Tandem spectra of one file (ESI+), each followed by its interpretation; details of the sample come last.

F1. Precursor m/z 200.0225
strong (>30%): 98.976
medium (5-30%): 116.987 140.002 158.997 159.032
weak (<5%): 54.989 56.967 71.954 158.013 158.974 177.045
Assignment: Reads as calcium adduct ion (CaC6H10NO4+). Eluted at 1.3 min.

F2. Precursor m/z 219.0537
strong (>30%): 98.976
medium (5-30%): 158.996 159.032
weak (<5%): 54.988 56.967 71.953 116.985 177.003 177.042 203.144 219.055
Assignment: Reads as metal adduct ion. Eluted at 1.3 min.

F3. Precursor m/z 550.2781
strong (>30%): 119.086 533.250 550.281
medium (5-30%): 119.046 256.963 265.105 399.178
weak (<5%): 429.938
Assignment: Ion formula probably C32H40NO7+. Eluted at 1.3 min.
Assigned peaks: m/z 550.281 C32H40NO7+ (precursor); m/z 533.250 C32H37O7+; m/z 399.178 C23H27O6+; m/z 119.086 C9H11+

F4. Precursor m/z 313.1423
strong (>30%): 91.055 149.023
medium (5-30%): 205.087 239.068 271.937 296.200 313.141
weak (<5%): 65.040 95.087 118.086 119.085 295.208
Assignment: [M+H]+ of C19H20O4; probably Benzyl butyl phthalate, CCCCOC(=O)c1ccccc1C(=O)OCc1ccccc1 or a near isomer. Class: Benzene and substituted derivatives. Eluted at 1.3 min.
Possible structures for C19H20O4 [M+H]+ (probability): 0.45 Benzyl butyl phthalate, CCCCOC(=O)c1ccccc1C(=O)OCc1ccccc1; 0.55 not listed
Assigned peaks: m/z 313.141 C19H21O4+ (precursor); m/z 205.087 C12H13O3+; m/z 149.023 C8H5O3+; m/z 91.055 C7H7+

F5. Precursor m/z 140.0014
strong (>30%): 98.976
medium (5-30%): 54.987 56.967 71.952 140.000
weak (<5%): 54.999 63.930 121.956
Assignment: Reads as inorganic or metal-containing ion. Eluted at 1.4 min.

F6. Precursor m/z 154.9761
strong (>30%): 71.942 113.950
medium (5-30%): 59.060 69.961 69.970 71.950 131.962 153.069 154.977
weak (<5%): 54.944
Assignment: Reads as inorganic or metal-containing ion. Eluted at 1.4 min.

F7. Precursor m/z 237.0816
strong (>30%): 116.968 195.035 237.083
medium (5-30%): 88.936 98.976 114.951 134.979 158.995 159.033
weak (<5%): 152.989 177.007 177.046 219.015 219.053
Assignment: Reads as calcium adduct ion (CaC8H21O3S+). Eluted at 1.4 min.

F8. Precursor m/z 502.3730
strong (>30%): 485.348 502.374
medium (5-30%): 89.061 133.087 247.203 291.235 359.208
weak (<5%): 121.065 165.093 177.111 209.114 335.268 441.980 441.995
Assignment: Tentatively CCCCCCCCCc1ccc(OCCOCCOCCOCCOCCOCCO)cc1 or a related isomer (C27H48O7, [M+NH4]+). This scan alone may not settle the call. Eluted at 1.5 min.
Possible structures for C27H48O7 [M+NH4]+ (probability): 0.30 CCCCCCCCCc1ccc(OCCOCCOCCOCCOCCOCCO)cc1; 0.04 CCCCCCC(C)(C)c1ccc(OCCOCCOCCOCCOCCOCCO)cc1; 0.04 CCC(C)CCC(CC)c1ccc(OCCOCCOCCOCCOCCOCCO)cc1; 0.03 CCCCCC(C)(CC)c1ccc(OCCOCCOCCOCCOCCOCCO)cc1; 0.59 not listed
Assigned peaks: m/z 502.374 C27H52NO7+ (precursor); m/z 485.348 C27H49O7+; m/z 359.208 C18H31O7+; m/z 121.065 C8H9O+

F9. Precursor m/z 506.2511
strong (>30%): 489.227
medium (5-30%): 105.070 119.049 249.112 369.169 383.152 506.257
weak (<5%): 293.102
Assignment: Ion formula probably C30H36NO6+. Eluted at 1.5 min.
Assigned peaks: m/z 506.257 C30H36NO6+ (precursor); m/z 489.227 C30H33O6+; m/z 369.169 C22H25O5+; m/z 249.112 C14H17O4+; m/z 119.049 C8H7O+; m/z 105.070 C8H9+

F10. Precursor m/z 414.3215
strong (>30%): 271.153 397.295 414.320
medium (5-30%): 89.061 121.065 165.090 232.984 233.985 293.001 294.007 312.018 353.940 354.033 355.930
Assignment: C23H44NO5+; most likely C23H40O5 as [M+NH4]+. No structure assigned. This scan alone may not settle the call. Eluted at 1.6 min.
Possible structures for C23H40O5 [M+NH4]+ (probability): 0.33 CCCCCCC(C)(C)c1ccc(OCCOCCOCCOCCO)cc1; 0.08 nonoxynol 4, CCCCCCCCCc1ccc(OCCOCCOCCOCCO)cc1; 0.59 not listed
Assigned peaks: m/z 414.320 C23H44NO5+ (precursor); m/z 397.295 C23H41O5+; m/z 271.153 C14H23O5+; m/z 165.090 C10H13O2+; m/z 121.065 C8H9O+

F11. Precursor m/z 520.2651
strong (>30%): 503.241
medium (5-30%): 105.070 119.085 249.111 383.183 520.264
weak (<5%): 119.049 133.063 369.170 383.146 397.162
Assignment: Ion formula probably C31H38NO6+. Eluted at 1.7 min.
Assigned peaks: m/z 520.264 C31H38NO6+ (precursor); m/z 503.241 C31H35O6+; m/z 383.183 C23H27O5+; m/z 369.170 C22H25O5+; m/z 249.111 C14H17O4+; m/z 119.085 C9H11+; m/z 105.070 C8H9+

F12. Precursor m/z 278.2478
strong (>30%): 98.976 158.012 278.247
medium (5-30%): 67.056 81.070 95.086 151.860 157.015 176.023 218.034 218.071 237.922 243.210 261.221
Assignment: Ion formula probably C18H32NO+. Some main peaks are unassigned, so the spectrum may be mixed. Eluted at 1.7 min.

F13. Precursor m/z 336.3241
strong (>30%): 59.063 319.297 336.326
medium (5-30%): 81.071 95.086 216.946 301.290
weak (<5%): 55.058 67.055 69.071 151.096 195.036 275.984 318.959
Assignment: Ion formula probably C22H42NO+. This scan alone may not settle the call. Eluted at 1.9 min.
Assigned peaks: m/z 336.326 C22H42NO+ (precursor); m/z 319.297 C22H39O+; m/z 301.290 C22H37+; m/z 95.086 C7H11+; m/z 81.071 C6H9+

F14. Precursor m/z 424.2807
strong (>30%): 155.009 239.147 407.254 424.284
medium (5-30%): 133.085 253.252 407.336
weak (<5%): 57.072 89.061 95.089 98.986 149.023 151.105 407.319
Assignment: Losses from the precursor: NH3 to 407.254. Ranked ion formulas (unconfirmed): C20H43NO6P+, score 0.63. Assuming C20H43NO6P+: peaks explained: 407.254 C20H40O6P+, 253.252 C17H33O+, 155.009 C3H8O5P+, 133.085 C6H13O3+. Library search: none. Eluted at 1.9 min.

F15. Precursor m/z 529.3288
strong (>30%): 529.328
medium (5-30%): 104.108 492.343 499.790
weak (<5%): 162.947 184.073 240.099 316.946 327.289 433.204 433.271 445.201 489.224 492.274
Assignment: Small ions: 104.108 C5H14NO+. Possible markers: 104.108 (choline). No confident formula. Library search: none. Eluted at 2.0 min.

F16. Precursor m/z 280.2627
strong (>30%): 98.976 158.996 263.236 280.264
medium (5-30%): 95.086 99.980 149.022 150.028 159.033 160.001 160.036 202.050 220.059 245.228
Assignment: Ion formula probably C18H34NO+. Eluted at 2.1 min.

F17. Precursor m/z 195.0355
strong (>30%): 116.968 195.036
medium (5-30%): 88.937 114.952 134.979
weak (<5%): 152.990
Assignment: Reads as inorganic or metal-containing ion. Eluted at 2.2 min.

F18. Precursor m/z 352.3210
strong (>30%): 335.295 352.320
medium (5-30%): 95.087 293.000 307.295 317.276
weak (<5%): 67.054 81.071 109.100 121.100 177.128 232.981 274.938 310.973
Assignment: Losses from the precursor: NH3 to 335.295. Ranked ion formulas (unconfirmed): C22H42NO2+, score 0.94. Top candidate: [M+H]+ of C22H41NO2. Assuming C22H42NO2+: fragments: 335.295 C22H39O2+, 177.128 C12H17O+, 109.100 C8H13+, 95.087 C7H11+, 67.054 C5H7+. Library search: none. Eluted at 2.2 min.

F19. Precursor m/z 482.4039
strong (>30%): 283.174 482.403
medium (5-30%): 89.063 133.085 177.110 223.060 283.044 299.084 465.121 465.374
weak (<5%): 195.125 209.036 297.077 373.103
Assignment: C25H56NO7+; most likely C25H52O7 as [M+NH4]+. No structure assigned. This scan alone may not settle the call. Eluted at 2.2 min.
Possible structures for C25H52O7 [M+NH4]+ (probability): 0.23 CCCCCCCCCCCCCOCCOCCOCCOCCOCCOCCO; 0.04 CCCCCCCCCCCC(C)OCCOCCOCCOCCOCCOCCO (in silico); 0.73 not listed
Assigned peaks: m/z 482.403 C25H56NO7+ (precursor); m/z 283.174 C12H27O7+

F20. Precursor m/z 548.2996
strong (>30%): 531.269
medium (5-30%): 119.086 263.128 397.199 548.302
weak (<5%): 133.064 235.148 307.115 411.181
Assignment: C33H42NO6+; most likely C33H38O6 as [M+NH4]+. No structure assigned. Eluted at 2.2 min.

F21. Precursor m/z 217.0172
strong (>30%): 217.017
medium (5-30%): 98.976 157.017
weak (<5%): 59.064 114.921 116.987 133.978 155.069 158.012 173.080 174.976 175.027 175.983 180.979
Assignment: Reads as metal adduct ion. Eluted at 2.3 min.

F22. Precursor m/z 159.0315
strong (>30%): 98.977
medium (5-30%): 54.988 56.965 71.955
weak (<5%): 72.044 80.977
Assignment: Reads as inorganic or metal-containing ion. Eluted at 2.3 min.

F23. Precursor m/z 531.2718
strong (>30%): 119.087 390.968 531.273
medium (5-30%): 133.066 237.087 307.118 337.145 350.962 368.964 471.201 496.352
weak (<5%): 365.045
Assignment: Ion formula probably C33H39O6+. This ion alone may not settle the call. Eluted at 2.3 min.

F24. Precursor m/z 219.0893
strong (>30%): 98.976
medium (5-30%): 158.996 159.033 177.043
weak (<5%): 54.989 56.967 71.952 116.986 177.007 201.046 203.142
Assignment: Reads as metal adduct ion. Eluted at 2.4 min.

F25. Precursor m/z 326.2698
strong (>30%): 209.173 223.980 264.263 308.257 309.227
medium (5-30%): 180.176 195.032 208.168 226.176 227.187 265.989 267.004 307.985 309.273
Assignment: No confident formula. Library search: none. Eluted at 2.4 min.

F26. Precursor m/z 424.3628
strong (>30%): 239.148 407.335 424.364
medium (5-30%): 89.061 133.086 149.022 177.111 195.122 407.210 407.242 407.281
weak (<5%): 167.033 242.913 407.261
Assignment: Tentatively Laureth-5, CCCCCCCCCCCCOCCOCCOCCOCCOCCO or a related isomer (C22H46O6, [M+NH4]+). This scan alone may not settle the call. Eluted at 2.4 min.
Possible structures for C22H46O6 [M+NH4]+ (probability): 0.61 Laureth-5, CCCCCCCCCCCCOCCOCCOCCOCCOCCO; 0.03 CCCCCCCCCCC(C)OCCOCCOCCOCCOCCO; 0.36 not listed
Assigned peaks: m/z 424.364 C22H50NO6+ (precursor); m/z 407.335 C22H47O6+; m/z 239.148 C10H23O6+; m/z 195.122 C8H19O5+

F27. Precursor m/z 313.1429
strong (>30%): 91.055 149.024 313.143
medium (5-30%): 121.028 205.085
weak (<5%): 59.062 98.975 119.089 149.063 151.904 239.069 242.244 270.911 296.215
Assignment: [M+H]+ of C19H20O4; probably Benzyl butyl phthalate, CCCCOC(=O)c1ccccc1C(=O)OCc1ccccc1 or a near isomer. Eluted at 2.4 min.
Possible structures for C19H20O4 [M+H]+ (probability): 0.45 Benzyl butyl phthalate, CCCCOC(=O)c1ccccc1C(=O)OCc1ccccc1; 0.55 not listed
Assigned peaks: m/z 313.143 C19H21O4+ (precursor); m/z 239.069 C15H11O3+; m/z 205.085 C12H13O3+; m/z 149.024 C8H5O3+; m/z 121.028 C7H5O2+; m/z 91.055 C7H7+

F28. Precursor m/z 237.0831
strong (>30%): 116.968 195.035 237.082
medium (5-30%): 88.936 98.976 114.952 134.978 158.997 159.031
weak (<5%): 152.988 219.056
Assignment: Reads as calcium adduct ion (CaC8H21O3S+). Eluted at 2.4 min.

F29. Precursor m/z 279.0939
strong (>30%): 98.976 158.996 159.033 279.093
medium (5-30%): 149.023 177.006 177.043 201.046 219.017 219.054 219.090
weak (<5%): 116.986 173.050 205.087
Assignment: Composition C18H16OP+; not identified further. Some main peaks are unassigned, so the spectrum may be mixed. Eluted at 2.4 min.

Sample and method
Run details: method: positive ion mode; material: lipid standards; run type: standard
Dataset: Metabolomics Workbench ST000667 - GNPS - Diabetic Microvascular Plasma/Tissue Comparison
